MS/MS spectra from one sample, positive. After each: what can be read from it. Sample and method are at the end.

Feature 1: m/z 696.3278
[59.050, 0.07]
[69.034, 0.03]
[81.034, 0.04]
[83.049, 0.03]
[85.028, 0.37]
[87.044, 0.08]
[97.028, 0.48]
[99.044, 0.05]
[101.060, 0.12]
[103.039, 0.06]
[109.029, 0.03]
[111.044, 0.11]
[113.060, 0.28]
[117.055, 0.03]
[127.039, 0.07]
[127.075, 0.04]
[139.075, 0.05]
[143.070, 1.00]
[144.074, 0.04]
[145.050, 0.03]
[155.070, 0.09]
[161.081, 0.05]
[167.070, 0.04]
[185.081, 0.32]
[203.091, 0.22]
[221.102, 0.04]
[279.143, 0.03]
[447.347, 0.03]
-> Likely formula C27H50O19 ([M+NH4]+, ion C27H54NO19+). RT = 42 s.
Peaks: m/z 221.102 C9H17O6+ | m/z 203.091 C9H15O5+ | m/z 185.081 C9H13O4+ | m/z 161.081 C7H13O4+ | m/z 155.070 C8H11O3+ | m/z 143.070 C7H11O3+ | m/z 139.075 C8H11O2+ | m/z 127.075 C7H11O2+ | m/z 127.039 C6H7O3+ | m/z 113.060 C6H9O2+ | m/z 111.044 C6H7O2+ | m/z 103.039 C4H7O3+ | m/z 101.060 C5H9O2+ | m/z 99.044 C5H7O2+ | m/z 97.028 C5H5O2+ | m/z 87.044 C4H7O2+ | m/z 85.028 C4H5O2+ | m/z 59.050 C3H7O+

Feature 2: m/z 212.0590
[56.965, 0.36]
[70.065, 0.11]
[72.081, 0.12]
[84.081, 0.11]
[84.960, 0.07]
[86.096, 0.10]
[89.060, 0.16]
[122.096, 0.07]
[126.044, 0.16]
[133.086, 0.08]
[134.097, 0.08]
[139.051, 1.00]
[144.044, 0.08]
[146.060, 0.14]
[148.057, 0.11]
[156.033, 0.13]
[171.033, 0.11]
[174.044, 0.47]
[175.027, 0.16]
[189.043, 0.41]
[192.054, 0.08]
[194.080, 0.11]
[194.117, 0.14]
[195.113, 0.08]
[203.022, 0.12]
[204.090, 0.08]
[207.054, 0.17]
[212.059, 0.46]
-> Likely calcium adduct ion: CaC8H14NO3+. RT = 42 s

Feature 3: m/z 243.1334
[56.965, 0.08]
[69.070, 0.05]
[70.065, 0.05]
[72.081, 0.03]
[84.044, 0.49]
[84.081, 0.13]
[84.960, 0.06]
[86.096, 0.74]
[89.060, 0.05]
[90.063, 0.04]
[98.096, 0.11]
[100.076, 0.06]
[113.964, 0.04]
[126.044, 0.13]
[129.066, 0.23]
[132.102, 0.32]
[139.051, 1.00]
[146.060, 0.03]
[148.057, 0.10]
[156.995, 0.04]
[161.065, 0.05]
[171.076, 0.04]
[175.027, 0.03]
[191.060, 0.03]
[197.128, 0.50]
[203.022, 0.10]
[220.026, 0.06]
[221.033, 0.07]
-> Likely formula C11H18N2O4 ([M+H]+, ion C11H19N2O4+). RT = 42 s.
Peaks: m/z 197.128 C10H17N2O2+ loss of CH2O2 | m/z 171.076 C7H11N2O3+ loss of C4H8O | m/z 132.102 C6H14NO2+ | m/z 129.066 C5H9N2O2+ | m/z 100.076 C5H10NO+ | m/z 98.096 C6H12N+ | m/z 89.060 C4H9O2+ | m/z 86.096 C5H12N+ | m/z 84.081 C5H10N+ | m/z 84.044 C4H6NO+ | m/z 70.065 C4H8N+ | m/z 69.070 C5H9+

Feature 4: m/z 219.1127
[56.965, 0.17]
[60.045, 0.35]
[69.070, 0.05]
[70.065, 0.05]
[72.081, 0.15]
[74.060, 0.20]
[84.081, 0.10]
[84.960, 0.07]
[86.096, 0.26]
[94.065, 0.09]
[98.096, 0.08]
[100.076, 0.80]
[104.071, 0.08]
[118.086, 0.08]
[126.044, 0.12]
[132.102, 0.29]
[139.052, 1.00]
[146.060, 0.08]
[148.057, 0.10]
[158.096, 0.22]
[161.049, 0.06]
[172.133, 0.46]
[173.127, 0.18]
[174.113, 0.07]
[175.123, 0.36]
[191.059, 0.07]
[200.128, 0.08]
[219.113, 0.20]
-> Ion formula probably C12H15N2O2+. RT = 43 s

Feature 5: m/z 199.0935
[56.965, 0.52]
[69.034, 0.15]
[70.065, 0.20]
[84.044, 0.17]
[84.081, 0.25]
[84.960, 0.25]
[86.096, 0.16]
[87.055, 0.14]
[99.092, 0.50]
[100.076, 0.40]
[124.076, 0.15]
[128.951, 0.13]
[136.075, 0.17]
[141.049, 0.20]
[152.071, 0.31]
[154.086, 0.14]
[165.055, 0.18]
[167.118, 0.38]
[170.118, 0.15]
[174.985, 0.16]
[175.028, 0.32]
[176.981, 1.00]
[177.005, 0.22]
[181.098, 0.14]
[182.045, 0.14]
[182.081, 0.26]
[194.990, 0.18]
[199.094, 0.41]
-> Low-mass fragments fit 154.086 C8H12NO2+, 152.071 C8H10NO2+, 124.076 C7H10NO+. RT = 43 s

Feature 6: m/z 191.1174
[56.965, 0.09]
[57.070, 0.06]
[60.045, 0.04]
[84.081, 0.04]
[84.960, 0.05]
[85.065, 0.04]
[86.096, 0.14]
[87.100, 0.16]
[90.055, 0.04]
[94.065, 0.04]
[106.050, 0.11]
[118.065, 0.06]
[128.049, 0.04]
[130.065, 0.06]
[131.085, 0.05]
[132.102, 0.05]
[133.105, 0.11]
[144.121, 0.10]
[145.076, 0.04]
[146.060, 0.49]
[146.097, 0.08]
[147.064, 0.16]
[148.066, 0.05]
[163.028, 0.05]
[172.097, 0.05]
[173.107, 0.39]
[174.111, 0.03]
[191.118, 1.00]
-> Ion formula probably C11H15N2O+. RT = 44 s.
Peaks: m/z 191.118 C11H15N2O+ (precursor) | m/z 173.107 C11H13N2+ loss of H2O | m/z 146.097 C10H12N+ loss of CH3NO | m/z 146.060 C9H8NO+ loss of C2H7N | m/z 145.076 C9H9N2+ loss of C2H6O | m/z 131.085 C10H11+ loss of CH4N2O | m/z 130.065 C9H8N+ loss of C2H7NO | m/z 128.049 C9H6N+ loss of C2H9NO | m/z 118.065 C8H8N+ loss of C3H7NO | m/z 94.065 C6H8N+ loss of C5H7NO | m/z 86.096 C5H12N+ | m/z 85.065 C5H9O+ | m/z 84.081 C5H10N+ | m/z 60.045 C2H6NO+ | m/z 57.070 C4H9+

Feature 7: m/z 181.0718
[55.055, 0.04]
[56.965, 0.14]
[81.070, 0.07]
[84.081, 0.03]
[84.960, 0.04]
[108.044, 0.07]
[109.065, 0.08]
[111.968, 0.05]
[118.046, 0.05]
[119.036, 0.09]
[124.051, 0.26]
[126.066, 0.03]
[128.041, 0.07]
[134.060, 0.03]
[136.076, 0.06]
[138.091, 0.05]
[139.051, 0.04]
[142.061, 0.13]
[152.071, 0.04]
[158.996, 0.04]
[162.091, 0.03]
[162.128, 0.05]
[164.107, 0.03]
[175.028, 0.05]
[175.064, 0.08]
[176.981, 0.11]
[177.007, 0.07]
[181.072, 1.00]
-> Likely formula C7H8N4O2 ([M+H]+, ion C7H9N4O2+). RT = 44 s

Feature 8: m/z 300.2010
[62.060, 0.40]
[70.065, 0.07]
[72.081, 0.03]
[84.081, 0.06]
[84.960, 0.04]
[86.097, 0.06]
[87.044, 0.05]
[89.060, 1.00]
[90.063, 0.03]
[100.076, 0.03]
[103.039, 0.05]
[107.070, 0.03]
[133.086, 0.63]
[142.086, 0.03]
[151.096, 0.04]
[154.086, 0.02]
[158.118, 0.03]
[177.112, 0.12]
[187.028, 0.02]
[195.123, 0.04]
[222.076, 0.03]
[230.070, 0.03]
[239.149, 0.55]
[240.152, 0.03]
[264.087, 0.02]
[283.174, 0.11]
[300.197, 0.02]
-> Ion formula probably C12H30NO7+. RT = 44 s.
Peaks: m/z 283.174 C12H27O7+ loss of NH3 | m/z 239.149 C10H23O6+ loss of C2H7NO | m/z 195.123 C8H19O5+ | m/z 151.096 C6H15O4+ | m/z 103.039 C4H7O3+ | m/z 89.060 C4H9O2+ | m/z 87.044 C4H7O2+

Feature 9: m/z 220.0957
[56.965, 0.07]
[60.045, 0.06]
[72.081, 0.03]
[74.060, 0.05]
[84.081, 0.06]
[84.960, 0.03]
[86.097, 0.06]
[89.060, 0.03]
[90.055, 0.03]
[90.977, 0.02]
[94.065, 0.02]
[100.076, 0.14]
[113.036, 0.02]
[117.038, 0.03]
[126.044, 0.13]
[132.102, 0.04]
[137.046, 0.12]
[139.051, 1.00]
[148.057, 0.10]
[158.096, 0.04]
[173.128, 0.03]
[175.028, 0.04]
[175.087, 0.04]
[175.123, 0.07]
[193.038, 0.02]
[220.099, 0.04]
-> Ion formula probably C12H14NO3+. A better scan would help confirm this. Some main peaks are unassigned, so the spectrum may be mixed. RT = 45 s

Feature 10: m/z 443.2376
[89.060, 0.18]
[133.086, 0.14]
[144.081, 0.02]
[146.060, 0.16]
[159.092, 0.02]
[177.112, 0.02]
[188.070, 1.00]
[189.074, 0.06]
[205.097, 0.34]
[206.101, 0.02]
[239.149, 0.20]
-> Low-mass fragments fit 89.060 C4H9O2+. Commonly read as 89.060 (polyethylene glycol unit), though other structures fit. RT = 45 s

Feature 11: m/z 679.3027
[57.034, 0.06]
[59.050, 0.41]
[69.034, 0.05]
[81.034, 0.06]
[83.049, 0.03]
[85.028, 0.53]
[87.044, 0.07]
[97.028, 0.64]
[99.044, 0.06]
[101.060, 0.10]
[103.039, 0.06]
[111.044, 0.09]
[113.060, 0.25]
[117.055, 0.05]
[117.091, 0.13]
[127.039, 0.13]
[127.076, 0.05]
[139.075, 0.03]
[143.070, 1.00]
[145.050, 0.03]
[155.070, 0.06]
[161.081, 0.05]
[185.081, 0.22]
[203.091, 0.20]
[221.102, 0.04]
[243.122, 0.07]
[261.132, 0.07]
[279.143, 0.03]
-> Low-mass fragments fit 155.070 C8H11O3+, 143.070 C7H11O3+, 127.039 C6H7O3+, 117.091 C6H13O2+, 117.055 C5H9O3+, 113.060 C6H9O2+, 111.044 C6H7O2+, 103.039 C4H7O3+, 101.060 C5H9O2+, 99.044 C5H7O2+, 97.028 C5H5O2+, 87.044 C4H7O2+, 85.028 C4H5O2+, 81.034 C5H5O+, 59.050 C3H7O+, 57.034 C3H5O+. Candidate ion formulas, none certain: C28H47N4O15+ 0.09. RT = 46 s

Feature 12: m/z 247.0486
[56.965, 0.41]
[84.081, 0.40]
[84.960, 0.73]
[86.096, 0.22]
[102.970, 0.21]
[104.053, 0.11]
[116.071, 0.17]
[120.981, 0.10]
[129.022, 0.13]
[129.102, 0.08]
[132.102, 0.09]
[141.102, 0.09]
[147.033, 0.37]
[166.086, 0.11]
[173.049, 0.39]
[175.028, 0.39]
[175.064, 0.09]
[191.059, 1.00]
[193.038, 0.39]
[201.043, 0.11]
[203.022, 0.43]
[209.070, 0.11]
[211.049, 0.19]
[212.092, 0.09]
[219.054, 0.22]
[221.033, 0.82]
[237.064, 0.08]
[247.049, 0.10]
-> Likely calcium adduct ion: CaC8H15O6+. RT = 46 s

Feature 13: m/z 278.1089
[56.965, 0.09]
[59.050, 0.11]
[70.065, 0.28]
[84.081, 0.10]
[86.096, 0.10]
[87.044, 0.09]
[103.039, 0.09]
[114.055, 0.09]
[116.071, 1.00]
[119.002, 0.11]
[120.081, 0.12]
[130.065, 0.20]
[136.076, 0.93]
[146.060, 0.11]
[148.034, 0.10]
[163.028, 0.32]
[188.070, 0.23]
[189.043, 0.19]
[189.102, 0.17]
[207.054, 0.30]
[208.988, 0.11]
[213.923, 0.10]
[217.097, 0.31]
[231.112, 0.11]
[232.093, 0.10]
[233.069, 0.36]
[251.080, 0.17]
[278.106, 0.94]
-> Low-mass fragments fit 114.055 C5H8NO2+, 70.065 C4H8N+, 59.050 C3H7O+. Commonly read as 70.065 (proline immonium), though other structures fit. RT = 46 s

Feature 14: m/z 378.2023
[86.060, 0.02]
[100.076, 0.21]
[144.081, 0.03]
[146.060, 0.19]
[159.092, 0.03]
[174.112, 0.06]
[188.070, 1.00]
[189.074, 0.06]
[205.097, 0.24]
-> Ion formula probably C19H28N3O5+. A better scan would help confirm this. RT = 47 s.
Peaks: m/z 205.097 C11H13N2O2+ | m/z 188.070 C11H10NO2+ | m/z 174.112 C8H16NO3+ | m/z 146.060 C9H8NO+ | m/z 100.076 C5H10NO+
Ranked candidates for C19H27N3O5 [M+H]+: Val-Tyr-Pro, CC(C)C(N)C(=O)NC(Cc1ccc(O)cc1)C(=O)N1CCCC1C(=O)O 17% | Tyr-Val-Pro, CC(C)C(NC(=O)C(N)Cc1ccc(O)cc1)C(=O)N1CCCC1C(=O)O 12% | none of these 71%

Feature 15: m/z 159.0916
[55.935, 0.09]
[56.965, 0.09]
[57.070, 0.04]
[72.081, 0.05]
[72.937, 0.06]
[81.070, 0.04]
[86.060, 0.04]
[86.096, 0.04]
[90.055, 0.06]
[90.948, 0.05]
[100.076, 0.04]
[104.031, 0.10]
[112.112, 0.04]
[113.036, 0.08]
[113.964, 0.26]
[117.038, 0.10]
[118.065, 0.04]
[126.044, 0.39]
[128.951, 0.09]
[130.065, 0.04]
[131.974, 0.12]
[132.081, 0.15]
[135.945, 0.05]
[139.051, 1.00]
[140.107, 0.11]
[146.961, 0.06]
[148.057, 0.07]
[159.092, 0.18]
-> Ion formula probably C10H11N2+. A better scan would help confirm this. Some main peaks are unassigned, so the spectrum may be mixed. RT = 47 s

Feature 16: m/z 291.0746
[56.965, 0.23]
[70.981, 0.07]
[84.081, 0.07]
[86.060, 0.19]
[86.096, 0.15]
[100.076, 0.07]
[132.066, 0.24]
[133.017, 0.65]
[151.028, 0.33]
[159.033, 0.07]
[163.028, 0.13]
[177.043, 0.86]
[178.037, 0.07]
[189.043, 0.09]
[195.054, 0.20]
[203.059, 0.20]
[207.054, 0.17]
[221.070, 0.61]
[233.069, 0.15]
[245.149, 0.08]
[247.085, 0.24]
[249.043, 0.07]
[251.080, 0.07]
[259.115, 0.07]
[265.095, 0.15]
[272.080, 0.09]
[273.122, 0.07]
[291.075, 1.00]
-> Likely calcium adduct ion: CaC10H19O7+. RT = 48 s

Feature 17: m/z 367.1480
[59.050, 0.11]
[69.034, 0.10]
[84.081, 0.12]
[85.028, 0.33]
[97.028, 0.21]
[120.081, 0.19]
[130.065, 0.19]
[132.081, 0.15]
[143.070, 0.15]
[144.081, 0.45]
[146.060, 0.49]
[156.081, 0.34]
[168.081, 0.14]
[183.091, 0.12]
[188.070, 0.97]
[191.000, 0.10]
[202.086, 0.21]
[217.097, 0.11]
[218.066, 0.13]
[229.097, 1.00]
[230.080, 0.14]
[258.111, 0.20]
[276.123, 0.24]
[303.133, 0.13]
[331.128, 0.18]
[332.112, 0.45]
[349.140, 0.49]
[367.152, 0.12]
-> Tentatively 1-beta-D-Glucopyranosyl-L-tryptophan, NC(Cc1cn(C2OC(CO)C(O)C(O)C2O)c2ccccc12)C(=O)O (C17H22N2O7, [M+H]+). RT = 48 s.
Peaks: m/z 367.152 C17H23N2O7+ (precursor) | m/z 349.140 C17H21N2O6+ loss of H2O | m/z 332.112 C17H18NO6+ loss of H2O + NH3 | m/z 331.128 C17H19N2O5+ loss of 2 H2O | m/z 303.133 C16H19N2O4+ loss of CH2O2 + H2O | m/z 276.123 C15H18NO4+ loss of C2H5NO3 | m/z 258.111 C15H16NO3+ | m/z 230.080 C13H12NO3+ | m/z 229.097 C13H13N2O2+ | m/z 218.066 C8H12NO6+ | m/z 217.097 C12H13N2O2+ | m/z 202.086 C12H12NO2+ | m/z 188.070 C11H10NO2+ | m/z 183.091 C12H11N2+ | m/z 168.081 C12H10N+ | m/z 156.081 C11H10N+ | m/z 146.060 C9H8NO+ | m/z 144.081 C10H10N+ | m/z 143.070 C7H11O3+ | m/z 132.081 C9H10N+ | m/z 130.065 C9H8N+ | m/z 120.081 C8H10N+ | m/z 97.028 C5H5O2+ | m/z 85.028 C4H5O2+ | m/z 84.081 C5H10N+ | m/z 69.034 C4H5O+ | m/z 59.050 C3H7O+
Ranked candidates for C17H22N2O7 [M+H]+: 1-beta-D-Glucopyranosyl-L-tryptophan, NC(Cc1cn(C2OC(CO)C(O)C(O)C2O)c2ccccc12)C(=O)O 67% | Tryptophan 2-C-mannoside, NC(Cc1c(C2OC(CO)C(O)C(O)C2O)[nH]c2ccccc12)C(=O)O 9% | none of these 24%

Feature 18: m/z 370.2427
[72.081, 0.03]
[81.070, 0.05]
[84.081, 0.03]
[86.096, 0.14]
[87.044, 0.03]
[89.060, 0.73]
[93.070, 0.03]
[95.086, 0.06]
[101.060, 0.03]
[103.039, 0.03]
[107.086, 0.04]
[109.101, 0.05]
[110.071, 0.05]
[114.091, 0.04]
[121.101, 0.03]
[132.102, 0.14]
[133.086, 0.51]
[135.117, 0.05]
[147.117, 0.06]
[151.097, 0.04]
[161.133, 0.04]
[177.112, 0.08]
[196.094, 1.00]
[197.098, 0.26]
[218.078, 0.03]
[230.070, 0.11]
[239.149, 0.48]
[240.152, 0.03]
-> Candidate ion formulas, none certain: C16H36NO8+ 0.62. Assuming C16H36NO8+: fragment formulas: 239.149 C10H23O6+, 177.112 C8H17O4+, 151.097 C6H15O4+, 147.117 C11H15+, 135.117 C10H15+, 109.101 C8H13+, 95.086 C7H11+, 89.060 C4H9O2+, 81.070 C6H9+. RT = 48 s

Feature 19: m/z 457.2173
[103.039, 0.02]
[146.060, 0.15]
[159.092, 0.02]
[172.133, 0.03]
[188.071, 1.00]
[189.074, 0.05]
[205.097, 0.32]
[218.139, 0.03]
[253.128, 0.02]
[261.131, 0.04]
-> Likely formula C21H32N2O9 ([M+H]+, ion C21H33N2O9+). A better scan would help confirm this. RT = 50 s.
Peaks: m/z 205.097 C11H13N2O2+ | m/z 188.071 C11H10NO2+ | m/z 146.060 C9H8NO+

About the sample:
Source: Homo sapiens
Instrument: Q Exactive
Study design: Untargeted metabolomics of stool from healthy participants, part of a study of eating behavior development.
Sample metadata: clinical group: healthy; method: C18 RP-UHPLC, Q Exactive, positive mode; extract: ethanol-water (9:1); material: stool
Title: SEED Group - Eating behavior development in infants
Tags: Metabolomics
